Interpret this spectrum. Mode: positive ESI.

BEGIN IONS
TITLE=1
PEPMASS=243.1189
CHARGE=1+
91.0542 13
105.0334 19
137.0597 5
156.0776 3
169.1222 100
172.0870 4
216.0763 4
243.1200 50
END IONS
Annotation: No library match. Formula candidates: C10H20NaO5+ 0.13. By mass alone: 91.0542 C7H7+. RT = 235 s

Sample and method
Sample origin: Nasua nasua
Instrument: Q Exactive
Preparation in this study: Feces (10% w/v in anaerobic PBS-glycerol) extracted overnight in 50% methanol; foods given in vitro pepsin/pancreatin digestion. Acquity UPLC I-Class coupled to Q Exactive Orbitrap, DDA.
Material: feces
Extract: 50% methanol
Method: LC-MS/MS, Q Exactive, DDA
Project: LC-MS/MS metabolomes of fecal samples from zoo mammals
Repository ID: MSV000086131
